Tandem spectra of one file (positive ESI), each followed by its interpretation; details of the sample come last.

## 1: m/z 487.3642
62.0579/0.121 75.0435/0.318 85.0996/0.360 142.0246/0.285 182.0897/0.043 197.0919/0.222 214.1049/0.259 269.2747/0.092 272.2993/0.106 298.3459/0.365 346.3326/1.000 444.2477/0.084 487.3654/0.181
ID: Tentative composition C25H52NaO7+. Another ion of the same compound would help confirm this. Much of the strong signal is not assigned to this ion. Retention time: 250 s.

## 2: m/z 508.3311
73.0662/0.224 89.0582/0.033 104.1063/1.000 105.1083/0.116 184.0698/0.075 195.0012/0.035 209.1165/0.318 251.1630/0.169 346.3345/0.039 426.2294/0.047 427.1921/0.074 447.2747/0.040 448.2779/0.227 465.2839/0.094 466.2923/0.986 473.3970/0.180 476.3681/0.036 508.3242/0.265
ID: Tentative composition C28H46NO7+. The call may need more than this one scan. (p = 0.61). Retention time: 234 s.

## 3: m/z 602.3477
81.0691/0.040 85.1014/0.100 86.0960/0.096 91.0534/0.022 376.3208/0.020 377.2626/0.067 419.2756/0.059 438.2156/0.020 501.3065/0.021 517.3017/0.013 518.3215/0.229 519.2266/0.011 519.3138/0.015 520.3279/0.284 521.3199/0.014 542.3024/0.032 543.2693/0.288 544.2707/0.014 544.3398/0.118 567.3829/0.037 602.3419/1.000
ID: Tentatively the lipid PC 20:1;O (C28H54NO9P, [M+Na]+). This scan alone may not settle the call. (p = 0.58). Retention time: 214 s.

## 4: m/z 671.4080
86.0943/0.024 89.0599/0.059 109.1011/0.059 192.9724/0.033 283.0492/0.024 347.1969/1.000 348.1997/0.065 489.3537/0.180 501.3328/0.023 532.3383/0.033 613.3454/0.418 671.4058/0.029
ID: Low-mass fragments fit 109.1011 C8H13+, 89.0599 C4H9O2+. Retention time: 236 s.

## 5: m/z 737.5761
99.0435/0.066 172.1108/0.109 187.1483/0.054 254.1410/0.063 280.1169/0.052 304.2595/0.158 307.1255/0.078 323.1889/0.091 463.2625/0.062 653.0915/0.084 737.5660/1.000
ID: Tentative composition C45H78NaO6+. Another ion of the same compound would help confirm this. Retention time: 244 s.

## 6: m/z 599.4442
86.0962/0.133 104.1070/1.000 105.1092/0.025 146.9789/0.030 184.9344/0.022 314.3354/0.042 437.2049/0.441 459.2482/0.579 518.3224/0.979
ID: Low-mass fragments fit 104.1070 C5H14NO+, 86.0962 C5H12N+. Possible markers: 104.1070 (choline). Retention time: 219 s.

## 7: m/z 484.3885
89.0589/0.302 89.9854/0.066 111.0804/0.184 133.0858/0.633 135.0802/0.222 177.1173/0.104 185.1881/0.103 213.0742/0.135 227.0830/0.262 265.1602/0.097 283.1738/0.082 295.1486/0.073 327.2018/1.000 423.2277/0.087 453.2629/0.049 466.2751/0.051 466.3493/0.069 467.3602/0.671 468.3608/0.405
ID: [M+NH4]+ of C24H50O8; a weak lead is CCCCCCCCCCOCCOCCOCCOCCOCCOCCOCCO or something close to it. Class: Organooxygen compounds. (p = 0.52). Retention time: 237 s.
Structure candidates for C24H50O8 [M+NH4]+, most likely first: CCCCCCCCCCOCCOCCOCCOCCOCCOCCOCCO, p=0.33; CC(C)CCCCCCCOCCOCCOCCOCCOCCOCCOCCO, p=0.06; not listed, p=0.61

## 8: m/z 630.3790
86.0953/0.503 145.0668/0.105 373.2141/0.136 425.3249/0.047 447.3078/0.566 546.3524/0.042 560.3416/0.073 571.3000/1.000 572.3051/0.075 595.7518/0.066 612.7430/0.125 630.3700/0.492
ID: Tentatively the lipid PC 22:1;O (C30H58NO9P, [M+Na]+). (p = 0.52). Retention time: 247 s.

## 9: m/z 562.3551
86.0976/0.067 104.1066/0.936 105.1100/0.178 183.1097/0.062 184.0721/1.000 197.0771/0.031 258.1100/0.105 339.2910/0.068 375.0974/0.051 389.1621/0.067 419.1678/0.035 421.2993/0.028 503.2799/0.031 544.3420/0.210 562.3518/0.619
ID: Probably PC 20:2, C28H52NO8P, as [M+H]+. (p = 0.80). Retention time: 204 s.

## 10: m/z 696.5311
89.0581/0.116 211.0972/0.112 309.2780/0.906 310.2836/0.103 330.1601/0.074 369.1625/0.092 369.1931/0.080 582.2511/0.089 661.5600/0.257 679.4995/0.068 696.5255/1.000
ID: [M+NH4]+ of C36H70O11; a weak lead is CCCCCCCCC=CCCCCCCCC(=O)OCCOCCOCCOCCOCCOCCOCCOCCOCCO or something close to it. (p = 0.63). Retention time: 249 s.
Structure candidates for C36H70O11 [M+NH4]+, most likely first: CCCCCCCCC=CCCCCCCCC(=O)OCCOCCOCCOCCOCCOCCOCCOCCOCCO, p=0.63; not listed, p=0.37

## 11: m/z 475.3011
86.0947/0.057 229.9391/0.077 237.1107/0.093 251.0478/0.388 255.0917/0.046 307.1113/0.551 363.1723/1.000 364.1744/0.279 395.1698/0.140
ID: C28H44O4P+; most likely C28H43O4P as [M+H]+. No structure assigned. Retention time: 207 s.

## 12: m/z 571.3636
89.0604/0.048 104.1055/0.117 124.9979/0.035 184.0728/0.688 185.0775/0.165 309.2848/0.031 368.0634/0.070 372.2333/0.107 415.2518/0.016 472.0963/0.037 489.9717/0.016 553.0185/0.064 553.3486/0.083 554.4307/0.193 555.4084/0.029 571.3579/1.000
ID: Tentative composition C30H53NO7P+. The selected precursor is its M+1 isotope peak. (p = 0.55). Retention time: 209 s.

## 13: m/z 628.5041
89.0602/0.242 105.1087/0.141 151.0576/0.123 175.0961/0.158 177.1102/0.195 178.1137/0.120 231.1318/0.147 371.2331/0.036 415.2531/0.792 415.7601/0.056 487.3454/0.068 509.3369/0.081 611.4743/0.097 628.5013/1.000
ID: C32H70NO10+; most likely C32H66O10 as [M+NH4]+. No structure assigned. This scan alone may not settle the call. (p = 0.86). Retention time: 226 s.
Structure candidates for C32H66O10 [M+NH4]+, most likely first: CCCCCCCCCCCCCCOCCOCCOCCOCCOCCOCCOCCOCCOCCO, p=0.31; CCCCCCCCCCCCC(C)OCCOCCOCCOCCOCCOCCOCCOCCOCCO (in silico), p=0.03; not listed, p=0.66

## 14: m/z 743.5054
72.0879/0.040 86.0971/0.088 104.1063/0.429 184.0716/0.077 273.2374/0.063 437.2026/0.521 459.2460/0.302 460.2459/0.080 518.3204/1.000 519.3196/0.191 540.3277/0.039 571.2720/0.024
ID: Low-mass fragments fit 104.1063 C5H14NO+, 86.0971 C5H12N+. Possible markers: 104.1063 (choline). Retention time: 216 s.

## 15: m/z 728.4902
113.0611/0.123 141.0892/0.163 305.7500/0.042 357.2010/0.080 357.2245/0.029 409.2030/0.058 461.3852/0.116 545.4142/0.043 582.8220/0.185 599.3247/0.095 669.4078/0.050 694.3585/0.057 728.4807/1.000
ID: Tentative composition C37H72NNaO9P+. This scan alone may not settle the call. Retention time: 242 s.

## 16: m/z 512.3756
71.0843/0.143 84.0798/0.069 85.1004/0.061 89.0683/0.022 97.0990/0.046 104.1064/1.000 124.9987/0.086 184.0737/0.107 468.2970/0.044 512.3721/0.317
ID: C25H55NO7P+; most likely C25H54NO7P as [M+H]+. No structure assigned. (p = 0.89). Retention time: 218 s.
Structure candidates for C25H54NO7P [M+H]+, most likely first: 1-O-(2-methoxyhexadecyl)-glycerol-3-phosphocholine, CCCCCCCCCCCCCCC(COCC(O)COP(=O)([O-])OCC[N+](C)(C)C)OC, p=0.30; not listed, p=0.70

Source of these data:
Acquired on: 6560 Q-TOF LC/MS
Study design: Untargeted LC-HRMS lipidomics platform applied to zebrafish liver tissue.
Sample metadata: run type: pooled QC
Data set: Lipidomics of zebrafish liver tissues
Keywords: lipidomics
Accession: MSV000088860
